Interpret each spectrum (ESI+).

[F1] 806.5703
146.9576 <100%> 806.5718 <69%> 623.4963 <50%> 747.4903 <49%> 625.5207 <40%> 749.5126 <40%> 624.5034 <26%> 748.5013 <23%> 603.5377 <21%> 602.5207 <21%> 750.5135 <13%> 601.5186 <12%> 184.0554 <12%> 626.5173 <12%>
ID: Fragments: 749.5126 C43H74O8P+, 625.5207 C41H69O4+, 601.5186 C39H69O4+. Tentative composition C46H81NO8P+. tR 482 s.

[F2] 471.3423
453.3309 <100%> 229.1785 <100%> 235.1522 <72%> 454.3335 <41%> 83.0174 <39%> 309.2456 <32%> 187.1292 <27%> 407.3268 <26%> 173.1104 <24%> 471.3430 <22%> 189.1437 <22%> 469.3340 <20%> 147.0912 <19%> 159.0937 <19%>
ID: Mass differences fit H2O to 453.3309, CH2O2 + H2O to 407.3268. Small ions: 147.0912 C9H11N2+. No confident formula. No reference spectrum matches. tR 329 s.

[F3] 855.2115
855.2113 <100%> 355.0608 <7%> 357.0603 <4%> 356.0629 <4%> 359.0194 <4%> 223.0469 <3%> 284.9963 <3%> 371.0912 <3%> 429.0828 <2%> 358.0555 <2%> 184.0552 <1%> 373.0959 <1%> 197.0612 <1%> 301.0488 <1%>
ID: Tentative composition C42H40NaO18+. A better scan would help confirm this. tR 461 s.

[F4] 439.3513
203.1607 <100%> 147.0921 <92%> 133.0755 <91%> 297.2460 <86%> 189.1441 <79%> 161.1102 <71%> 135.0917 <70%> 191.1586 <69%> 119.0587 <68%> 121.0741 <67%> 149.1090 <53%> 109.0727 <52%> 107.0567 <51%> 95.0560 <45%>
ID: Small ions: 147.0921 C9H11N2+, 135.0917 C8H11N2+, 133.0755 C8H9N2+. No confident formula. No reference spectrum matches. tR 368 s.

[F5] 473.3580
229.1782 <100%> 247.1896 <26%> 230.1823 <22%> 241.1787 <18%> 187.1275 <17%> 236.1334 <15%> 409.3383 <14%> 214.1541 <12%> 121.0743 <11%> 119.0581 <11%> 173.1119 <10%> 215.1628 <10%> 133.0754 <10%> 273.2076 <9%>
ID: Small ions: 133.0754 C8H9N2+. No confident formula. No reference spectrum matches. tR 318 s.

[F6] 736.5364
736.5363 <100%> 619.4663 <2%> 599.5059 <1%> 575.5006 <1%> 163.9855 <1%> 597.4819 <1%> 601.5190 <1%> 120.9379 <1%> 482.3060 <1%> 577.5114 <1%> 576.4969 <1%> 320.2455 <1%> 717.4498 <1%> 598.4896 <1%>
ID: A weak lead: HexCer 34:2;O3, C40H75NO9, [M+Na]+. This ion alone may not settle the call. tR 416 s.

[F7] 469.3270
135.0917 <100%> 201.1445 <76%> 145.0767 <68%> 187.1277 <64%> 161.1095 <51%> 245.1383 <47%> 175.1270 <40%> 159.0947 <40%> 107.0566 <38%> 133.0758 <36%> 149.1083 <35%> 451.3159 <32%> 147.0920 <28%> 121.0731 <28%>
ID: Mass differences fit H2O to 451.3159. Small ions: 147.0920 C9H11N2+, 135.0917 C8H11N2+, 133.0758 C8H9N2+. No confident formula. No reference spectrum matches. tR 347 s.

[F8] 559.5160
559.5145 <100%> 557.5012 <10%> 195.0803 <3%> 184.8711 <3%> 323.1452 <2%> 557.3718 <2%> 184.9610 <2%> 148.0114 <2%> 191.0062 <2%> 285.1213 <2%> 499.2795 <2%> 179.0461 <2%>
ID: Likely inorganic or metal-containing ion. A better scan would help confirm this. tR 504 s.

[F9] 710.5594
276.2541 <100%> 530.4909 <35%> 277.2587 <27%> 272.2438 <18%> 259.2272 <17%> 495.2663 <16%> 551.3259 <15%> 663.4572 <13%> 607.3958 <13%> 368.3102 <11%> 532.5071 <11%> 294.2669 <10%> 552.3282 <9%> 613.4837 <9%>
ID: Probably HexCer 35:3;O2, C41H75NO8, as [M+H]+. A better scan would help confirm this. tR 428 s.

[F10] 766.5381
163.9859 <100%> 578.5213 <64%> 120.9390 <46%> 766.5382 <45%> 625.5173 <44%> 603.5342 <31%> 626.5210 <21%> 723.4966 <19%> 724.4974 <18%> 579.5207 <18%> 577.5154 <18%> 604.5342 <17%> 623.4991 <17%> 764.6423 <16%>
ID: Mass differences fit C2H8NO4P to 625.5173. A weak lead: PE 38:5, C43H76NO8P, [M+H]+. tR 421 s.

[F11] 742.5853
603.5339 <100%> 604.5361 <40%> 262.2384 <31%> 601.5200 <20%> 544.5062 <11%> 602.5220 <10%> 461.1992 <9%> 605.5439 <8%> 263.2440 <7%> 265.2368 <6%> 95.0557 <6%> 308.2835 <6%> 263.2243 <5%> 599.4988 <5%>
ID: A weak lead: HexCer 36:2;O3, C42H79NO9, [M+H]+. A better scan would help confirm this. tR 441 s.

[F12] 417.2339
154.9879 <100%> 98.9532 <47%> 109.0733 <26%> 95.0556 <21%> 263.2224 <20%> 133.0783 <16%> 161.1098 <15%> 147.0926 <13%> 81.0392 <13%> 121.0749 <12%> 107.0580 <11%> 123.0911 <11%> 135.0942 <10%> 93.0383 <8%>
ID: Small ions: 123.0911 C7H11N2+. No confident formula. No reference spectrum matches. tR 305 s.

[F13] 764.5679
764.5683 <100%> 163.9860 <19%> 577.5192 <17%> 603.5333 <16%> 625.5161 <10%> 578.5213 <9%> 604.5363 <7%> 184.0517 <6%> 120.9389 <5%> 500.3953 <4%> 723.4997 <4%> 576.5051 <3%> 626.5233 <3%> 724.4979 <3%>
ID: Tentative composition C42H79NNaO9+. This ion alone may not settle the call. tR 441 s.

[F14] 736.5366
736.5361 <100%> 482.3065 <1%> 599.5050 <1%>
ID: A weak lead: HexCer 34:2;O3, C40H75NO9, [M+Na]+. This ion alone may not settle the call. tR 414 s.

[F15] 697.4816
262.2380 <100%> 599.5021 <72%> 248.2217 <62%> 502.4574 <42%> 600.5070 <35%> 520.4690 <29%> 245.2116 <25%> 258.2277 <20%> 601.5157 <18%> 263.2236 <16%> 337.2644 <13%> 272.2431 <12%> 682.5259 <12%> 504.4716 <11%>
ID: Mass differences fit H3PO4 to 599.5021. Main product ions: 601.5157 C39H69O4+, 599.5021 C39H67O4+, 245.2116 C14H29O3+. Tentative composition C39H70O8P+. tR 402 s.

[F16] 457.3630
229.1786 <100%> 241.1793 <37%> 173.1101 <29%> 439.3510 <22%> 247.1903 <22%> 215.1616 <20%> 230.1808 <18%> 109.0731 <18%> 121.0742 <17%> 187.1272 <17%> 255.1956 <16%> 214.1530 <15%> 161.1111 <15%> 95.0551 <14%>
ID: Mass differences fit H2O to 439.3510. No confident formula. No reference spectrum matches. tR 369 s.

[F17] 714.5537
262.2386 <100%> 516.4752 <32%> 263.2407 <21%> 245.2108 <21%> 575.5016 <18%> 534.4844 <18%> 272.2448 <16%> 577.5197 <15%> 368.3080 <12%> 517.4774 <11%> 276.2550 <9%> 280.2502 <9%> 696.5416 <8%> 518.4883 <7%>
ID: Likely formula C40H75NO9 ([M+H]+, ion C40H76NO9+). tR 413 s.

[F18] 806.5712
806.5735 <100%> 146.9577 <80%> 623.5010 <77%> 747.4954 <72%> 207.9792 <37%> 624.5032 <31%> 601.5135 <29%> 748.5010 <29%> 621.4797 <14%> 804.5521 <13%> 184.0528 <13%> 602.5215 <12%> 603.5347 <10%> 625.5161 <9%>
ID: Mass differences fit C3H9N to 747.4954. Tentative composition C46H81NO8P+. tR 445 s.

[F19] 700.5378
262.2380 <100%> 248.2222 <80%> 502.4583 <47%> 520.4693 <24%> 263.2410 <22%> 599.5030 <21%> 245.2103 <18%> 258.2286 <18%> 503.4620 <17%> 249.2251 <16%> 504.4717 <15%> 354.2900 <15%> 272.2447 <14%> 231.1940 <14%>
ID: Main product ions: 262.2380 C14H32NO3+, 248.2222 C13H30NO3+, 245.2103 C14H29O3+. A weak lead: HexCer 33:2;O3, C39H73NO9, [M+H]+. tR 403 s.

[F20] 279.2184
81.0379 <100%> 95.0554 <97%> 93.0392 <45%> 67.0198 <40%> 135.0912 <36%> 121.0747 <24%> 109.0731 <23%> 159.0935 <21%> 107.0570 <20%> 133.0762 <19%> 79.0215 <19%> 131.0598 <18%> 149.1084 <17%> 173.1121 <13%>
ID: Small ions: 135.0912 C8H11N2+, 133.0762 C8H9N2+. No confident formula. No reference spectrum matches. tR 298 s.

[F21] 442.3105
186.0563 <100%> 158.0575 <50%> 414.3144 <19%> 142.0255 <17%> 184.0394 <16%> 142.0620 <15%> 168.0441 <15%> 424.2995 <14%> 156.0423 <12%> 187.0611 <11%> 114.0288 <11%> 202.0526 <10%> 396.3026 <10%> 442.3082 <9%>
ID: Mass differences fit H2O to 424.2995, CO to 414.3144. No confident formula. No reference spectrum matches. tR 318 s.

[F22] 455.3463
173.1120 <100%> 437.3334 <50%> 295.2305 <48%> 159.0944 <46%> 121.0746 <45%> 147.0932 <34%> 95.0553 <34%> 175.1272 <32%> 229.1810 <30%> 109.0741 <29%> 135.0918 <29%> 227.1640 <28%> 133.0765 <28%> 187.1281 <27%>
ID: Mass differences fit H2O to 437.3334. Small ions: 135.0918 C8H11N2+, 133.0765 C8H9N2+. No confident formula. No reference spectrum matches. tR 318 s.

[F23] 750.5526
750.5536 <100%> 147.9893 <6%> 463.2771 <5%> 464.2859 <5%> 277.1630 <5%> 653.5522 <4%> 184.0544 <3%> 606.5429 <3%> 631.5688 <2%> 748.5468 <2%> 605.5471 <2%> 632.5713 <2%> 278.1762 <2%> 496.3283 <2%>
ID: Tentative composition C41H77NNaO9+. A better scan would help confirm this. tR 429 s.

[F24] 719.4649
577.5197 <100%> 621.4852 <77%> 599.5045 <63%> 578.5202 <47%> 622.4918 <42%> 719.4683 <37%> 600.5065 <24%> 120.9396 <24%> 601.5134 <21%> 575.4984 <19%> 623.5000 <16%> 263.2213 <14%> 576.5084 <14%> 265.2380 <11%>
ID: Mass differences fit H3PO4 to 621.4852. Probably PA 36:4, C39H69O8P, as [M+Na]+. A better scan would help confirm this. tR 385 s.

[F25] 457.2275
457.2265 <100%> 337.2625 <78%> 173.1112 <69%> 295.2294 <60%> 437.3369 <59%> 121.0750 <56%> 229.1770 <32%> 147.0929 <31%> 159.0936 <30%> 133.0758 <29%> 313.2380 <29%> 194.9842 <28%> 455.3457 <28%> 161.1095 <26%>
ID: Small ions: 133.0758 C8H9N2+. No confident formula. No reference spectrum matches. tR 306 s.

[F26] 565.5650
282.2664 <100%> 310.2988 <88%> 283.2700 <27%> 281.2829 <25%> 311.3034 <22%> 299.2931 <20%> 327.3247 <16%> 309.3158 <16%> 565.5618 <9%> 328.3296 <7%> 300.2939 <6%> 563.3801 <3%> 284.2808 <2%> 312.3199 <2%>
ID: Ranked ion formulas (unconfirmed): C36H73N2O2+, score 0.12. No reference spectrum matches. tR 446 s.

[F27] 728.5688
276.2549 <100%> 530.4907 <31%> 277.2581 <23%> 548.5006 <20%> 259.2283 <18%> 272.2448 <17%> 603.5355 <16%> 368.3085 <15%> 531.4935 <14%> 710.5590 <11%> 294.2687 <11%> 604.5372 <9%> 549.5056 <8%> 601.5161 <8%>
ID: Mass differences fit H2O to 710.5590. Tentative composition C41H78NO9+. A better scan would help confirm this. tR 425 s.

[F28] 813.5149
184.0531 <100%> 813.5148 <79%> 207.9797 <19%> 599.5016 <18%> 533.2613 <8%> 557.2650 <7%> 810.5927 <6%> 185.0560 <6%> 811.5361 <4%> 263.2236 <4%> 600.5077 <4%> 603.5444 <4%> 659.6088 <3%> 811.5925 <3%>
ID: Tentative composition C45H74NaO11+. A better scan would help confirm this. tR 464 s.

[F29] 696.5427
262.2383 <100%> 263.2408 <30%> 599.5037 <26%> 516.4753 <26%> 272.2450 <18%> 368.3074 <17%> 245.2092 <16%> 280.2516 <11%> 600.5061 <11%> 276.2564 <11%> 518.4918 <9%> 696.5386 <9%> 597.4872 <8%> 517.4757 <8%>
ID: Mass differences fit C6H12O6 to 516.4753. Tentative composition C40H74NO8+. This ion alone may not settle the call. tR 415 s.

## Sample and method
Source: Tricholoma dulciolens
MS platform: impact HD
Extract: methanol
Setting: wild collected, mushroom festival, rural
Material: mushroom fruiting body tissue
Project: Mount Pisgah Mushrooms 2019 Samples
